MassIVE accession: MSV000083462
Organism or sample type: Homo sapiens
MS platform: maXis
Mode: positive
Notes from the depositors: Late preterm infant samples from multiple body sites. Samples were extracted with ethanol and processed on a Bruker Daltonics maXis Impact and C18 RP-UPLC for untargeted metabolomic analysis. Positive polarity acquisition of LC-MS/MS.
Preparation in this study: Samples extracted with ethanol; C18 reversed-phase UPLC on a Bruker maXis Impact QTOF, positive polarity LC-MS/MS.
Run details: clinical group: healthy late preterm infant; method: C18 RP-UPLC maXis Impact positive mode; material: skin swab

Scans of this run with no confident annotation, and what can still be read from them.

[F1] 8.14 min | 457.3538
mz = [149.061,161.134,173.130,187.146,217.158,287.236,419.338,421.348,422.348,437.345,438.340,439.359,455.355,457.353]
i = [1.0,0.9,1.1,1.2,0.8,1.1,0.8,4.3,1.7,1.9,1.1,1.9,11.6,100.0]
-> Ion formula probably C30H47O3+. The selected precursor is its M+2 isotope peak.

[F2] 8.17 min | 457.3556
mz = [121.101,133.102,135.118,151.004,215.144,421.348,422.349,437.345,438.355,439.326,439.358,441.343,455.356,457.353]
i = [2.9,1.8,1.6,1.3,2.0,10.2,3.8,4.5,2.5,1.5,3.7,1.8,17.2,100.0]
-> Ion formula probably C30H47O3+. The selected precursor is its M+2 isotope peak.

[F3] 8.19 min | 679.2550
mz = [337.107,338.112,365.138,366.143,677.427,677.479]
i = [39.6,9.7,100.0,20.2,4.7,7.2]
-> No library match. Tentative formulas, best first: C40H39O10+ 0.16.

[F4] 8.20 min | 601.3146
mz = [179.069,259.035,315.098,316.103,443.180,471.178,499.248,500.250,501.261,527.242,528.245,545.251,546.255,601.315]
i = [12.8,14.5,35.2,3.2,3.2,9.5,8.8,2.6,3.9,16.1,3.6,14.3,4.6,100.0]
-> Likely formula C28H51O10P ([M+Na]+, ion C28H51NaO10P+). This scan alone may not settle the call.
Fragment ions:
601.315 = C28H51NaO10P+ (precursor)
545.251 = C24H43NaO10P+ (C4H8 lost)
527.242 = C24H41NaO9P+ (C4H10O lost)
471.178 = C20H33NaO9P+
443.180 = C19H33NaO8P+

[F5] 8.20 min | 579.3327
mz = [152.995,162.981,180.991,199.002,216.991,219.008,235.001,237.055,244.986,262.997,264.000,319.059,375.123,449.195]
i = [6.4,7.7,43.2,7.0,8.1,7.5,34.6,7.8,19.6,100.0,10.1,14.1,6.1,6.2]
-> Likely formula C28H51O10P ([M+H]+, ion C28H52O10P+). This scan alone may not settle the call.
Fragment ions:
449.195 = C20H34O9P+
244.986 = C8H6O7P+
216.991 = C7H6O6P+
180.991 = C4H6O6P+
162.981 = C4H4O5P+
152.995 = C3H6O5P+
Possible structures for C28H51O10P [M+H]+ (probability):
CCCCOC(=O)CC(C(=O)OCCCC)P(=O)(OCCCC)C(CC(=O)OCCCC)C(=O)OCCCC (in silico) (0.13)
none of these (0.87)

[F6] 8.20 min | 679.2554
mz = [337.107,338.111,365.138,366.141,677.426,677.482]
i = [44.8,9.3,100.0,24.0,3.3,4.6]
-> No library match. Tentative formulas, best first: C40H39O10+ 0.14.

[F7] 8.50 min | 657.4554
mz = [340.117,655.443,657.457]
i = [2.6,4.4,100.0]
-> Ion formula C34H66NaO10+; adduct and structure open. This scan alone may not settle the call.

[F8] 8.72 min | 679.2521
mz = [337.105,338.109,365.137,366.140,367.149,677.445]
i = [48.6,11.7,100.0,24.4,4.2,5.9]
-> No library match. Tentative formulas, best first: C40H39O10+ 0.14.

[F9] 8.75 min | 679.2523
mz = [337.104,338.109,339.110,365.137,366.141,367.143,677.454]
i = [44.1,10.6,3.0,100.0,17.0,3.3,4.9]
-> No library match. Tentative formulas, best first: C40H39O10+ 0.11.

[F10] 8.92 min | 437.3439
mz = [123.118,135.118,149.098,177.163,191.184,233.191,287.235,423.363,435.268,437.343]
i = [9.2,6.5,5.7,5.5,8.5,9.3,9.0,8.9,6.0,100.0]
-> Likely formula C30H44O2 ([M+H]+, ion C30H45O2+). This scan alone may not settle the call.
Fragment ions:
437.343 = C30H45O2+ (precursor)
287.235 = C20H31O+
233.191 = C16H25O+
177.163 = C13H21+
149.098 = C10H13O+
135.118 = C10H15+
123.118 = C9H15+
Possible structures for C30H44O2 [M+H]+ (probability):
CC1CCC2(C)CCC3(C)C(=CC(=O)C4C5(C)C=CC(=O)C(C)(C)C5CCC43C)C2C1C (in silico) (0.10)
CC1(C)CCC2(C)CCC3(C)C(=CC(=O)C4C5(C)C=CC(=O)C(C)(C)C5CCC43C)C2C1 (in silico) (0.09)
none of these (0.81)

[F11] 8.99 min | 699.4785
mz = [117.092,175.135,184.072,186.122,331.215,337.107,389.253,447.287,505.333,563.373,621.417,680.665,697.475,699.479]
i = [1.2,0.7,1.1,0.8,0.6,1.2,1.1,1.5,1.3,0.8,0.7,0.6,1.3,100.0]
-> A weak lead: PC 30:4, C38H68NO8P, [M+H]+. The selected precursor is its M+1 isotope peak.

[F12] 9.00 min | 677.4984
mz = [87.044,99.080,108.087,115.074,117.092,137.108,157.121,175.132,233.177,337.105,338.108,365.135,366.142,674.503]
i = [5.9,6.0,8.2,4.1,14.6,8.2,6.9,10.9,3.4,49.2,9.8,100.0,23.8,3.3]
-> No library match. No formula scored well. By mass alone: 137.108 C8H13N2+, 87.044 C4H7O2+.

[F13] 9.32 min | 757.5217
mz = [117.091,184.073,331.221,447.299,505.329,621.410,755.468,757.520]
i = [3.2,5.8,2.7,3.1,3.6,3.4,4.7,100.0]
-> Ion formula probably C42H75N2NaO6P+. Another ion of the same compound would help confirm this.

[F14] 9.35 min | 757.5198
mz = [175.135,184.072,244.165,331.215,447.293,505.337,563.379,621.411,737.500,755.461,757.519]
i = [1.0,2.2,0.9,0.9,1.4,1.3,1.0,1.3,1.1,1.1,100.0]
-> Ion formula probably C42H75N2NaO6P+. Another ion of the same compound would help confirm this.

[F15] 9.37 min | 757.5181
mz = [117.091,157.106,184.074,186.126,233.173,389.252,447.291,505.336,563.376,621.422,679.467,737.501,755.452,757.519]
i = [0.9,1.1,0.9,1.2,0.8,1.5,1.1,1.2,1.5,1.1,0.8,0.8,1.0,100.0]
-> Ion formula probably C42H75N2NaO6P+. Another ion of the same compound would help confirm this.
Fragment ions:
757.519 = C42H75N2NaO6P+ (precursor)
117.091 = C6H13O2+

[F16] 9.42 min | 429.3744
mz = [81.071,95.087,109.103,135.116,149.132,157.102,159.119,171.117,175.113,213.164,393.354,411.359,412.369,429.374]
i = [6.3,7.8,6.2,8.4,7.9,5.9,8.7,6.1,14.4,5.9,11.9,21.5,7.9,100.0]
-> Likely formula C29H48O2 ([M+H]+, ion C29H49O2+). Likely class: Steroids and steroid derivatives.
Fragment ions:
429.374 = C29H49O2+ (precursor)
411.359 = C29H47O+ (H2O lost)
393.354 = C29H45+ (2 H2O lost)
213.164 = C16H21+
175.113 = C12H15O+
171.117 = C13H15+
159.119 = C12H15+
157.102 = C12H13+
149.132 = C11H17+
135.116 = C10H15+
109.103 = C8H13+
95.087 = C7H11+
81.071 = C6H9+
Possible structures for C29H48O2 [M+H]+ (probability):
CCC(CCC(C)C1CCC2C3C(=O)C=C4CC(O)CCC4(C)C3CCC12C)C(C)C (0.26)
6alpha-hydroxystigmast-4-en-3-one, CCC(CCC(C)C1CCC2C3CC(O)C4=CC(=O)CCC4(C)C3CCC12C)C(C)C (0.06)
CCC(CCC(C)C1CCC2C3C(C=O)=C4CC(O)CCC4(C)C3CCC12C)C(C)C (0.05)
none of these (0.63)

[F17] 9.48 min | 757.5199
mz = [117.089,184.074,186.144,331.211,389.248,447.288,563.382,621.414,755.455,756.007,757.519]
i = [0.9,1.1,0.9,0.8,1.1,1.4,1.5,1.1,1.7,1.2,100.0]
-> Ion formula probably C42H75N2NaO6P+. Another ion of the same compound would help confirm this.

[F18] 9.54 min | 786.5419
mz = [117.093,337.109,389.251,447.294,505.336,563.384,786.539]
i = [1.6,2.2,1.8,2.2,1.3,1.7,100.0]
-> Ion formula probably C44H78NNaO7P+. Another ion of the same compound would help confirm this.

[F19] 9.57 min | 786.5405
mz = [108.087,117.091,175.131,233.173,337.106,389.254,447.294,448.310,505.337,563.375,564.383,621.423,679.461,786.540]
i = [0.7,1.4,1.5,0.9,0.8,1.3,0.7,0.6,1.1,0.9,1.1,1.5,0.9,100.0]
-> Probably PC O-36:6, C44H78NO7P, as [M+Na]+. Another ion of the same compound would help confirm this.
Fragment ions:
786.540 = C44H78NNaO7P+ (precursor)
233.173 = C12H25O4+
175.131 = C9H19O3+
117.091 = C6H13O2+

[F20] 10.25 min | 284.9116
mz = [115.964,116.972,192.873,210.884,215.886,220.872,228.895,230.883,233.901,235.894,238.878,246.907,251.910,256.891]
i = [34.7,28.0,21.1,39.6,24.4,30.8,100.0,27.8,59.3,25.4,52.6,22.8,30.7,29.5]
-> Reads as inorganic or metal-containing ion.

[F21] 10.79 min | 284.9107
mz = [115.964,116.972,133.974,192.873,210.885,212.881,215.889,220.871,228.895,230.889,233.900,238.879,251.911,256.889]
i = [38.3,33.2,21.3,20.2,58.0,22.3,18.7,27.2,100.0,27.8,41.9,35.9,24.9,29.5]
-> Reads as inorganic or metal-containing ion.

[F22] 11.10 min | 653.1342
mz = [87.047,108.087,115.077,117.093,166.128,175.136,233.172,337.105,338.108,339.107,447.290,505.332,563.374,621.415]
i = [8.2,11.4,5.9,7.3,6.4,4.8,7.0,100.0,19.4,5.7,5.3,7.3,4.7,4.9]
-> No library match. No formula scored well. By mass alone: 117.093 C6H13O2+, 115.077 C6H11O2+.

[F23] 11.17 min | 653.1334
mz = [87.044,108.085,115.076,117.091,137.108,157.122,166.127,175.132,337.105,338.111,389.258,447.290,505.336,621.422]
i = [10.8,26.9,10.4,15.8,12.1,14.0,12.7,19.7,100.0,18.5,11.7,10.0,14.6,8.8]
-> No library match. No formula scored well. By mass alone: 137.108 C8H13N2+, 87.044 C4H7O2+.

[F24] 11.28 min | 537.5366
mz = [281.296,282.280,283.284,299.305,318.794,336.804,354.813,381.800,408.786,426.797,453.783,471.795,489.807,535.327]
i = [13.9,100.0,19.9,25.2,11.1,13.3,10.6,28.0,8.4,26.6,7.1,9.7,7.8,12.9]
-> [M+H]+ of C34H68N2O2; a weak lead is N-[2-(hexadecanoylamino)ethyl]hexadecanamide, CCCCCCCCCCCCCCCC(=O)NCCNC(=O)CCCCCCCCCCCCCCC or something close to it. Likely class: Fatty Acyls.
Fragment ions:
299.305 = C18H39N2O+
282.280 = C18H36NO+
281.296 = C18H37N2+
Possible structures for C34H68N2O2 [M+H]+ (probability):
N-[2-(hexadecanoylamino)ethyl]hexadecanamide, CCCCCCCCCCCCCCCC(=O)NCCNC(=O)CCCCCCCCCCCCCCC (0.65)
none of these (0.35)

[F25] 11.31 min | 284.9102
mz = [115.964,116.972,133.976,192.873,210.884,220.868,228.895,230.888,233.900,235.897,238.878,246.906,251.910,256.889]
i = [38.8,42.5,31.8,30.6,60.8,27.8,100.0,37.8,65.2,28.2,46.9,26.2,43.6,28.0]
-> Reads as inorganic or metal-containing ion.

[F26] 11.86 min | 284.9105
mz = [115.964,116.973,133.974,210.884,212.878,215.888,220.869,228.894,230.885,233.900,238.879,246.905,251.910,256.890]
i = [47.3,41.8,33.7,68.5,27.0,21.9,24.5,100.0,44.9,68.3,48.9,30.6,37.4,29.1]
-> Reads as inorganic or metal-containing ion.

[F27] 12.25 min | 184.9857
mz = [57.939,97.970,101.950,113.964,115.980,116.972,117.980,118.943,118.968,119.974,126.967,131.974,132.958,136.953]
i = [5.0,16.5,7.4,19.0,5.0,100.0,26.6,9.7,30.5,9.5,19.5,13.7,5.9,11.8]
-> Reads as inorganic or metal-containing ion.

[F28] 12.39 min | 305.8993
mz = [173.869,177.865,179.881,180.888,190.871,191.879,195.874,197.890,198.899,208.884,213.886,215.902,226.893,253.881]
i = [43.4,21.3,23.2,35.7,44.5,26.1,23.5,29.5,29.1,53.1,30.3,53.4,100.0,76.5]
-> Reads as inorganic or metal-containing ion.

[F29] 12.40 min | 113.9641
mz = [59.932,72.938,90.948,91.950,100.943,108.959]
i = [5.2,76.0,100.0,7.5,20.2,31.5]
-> Reads as inorganic or metal-containing ion.
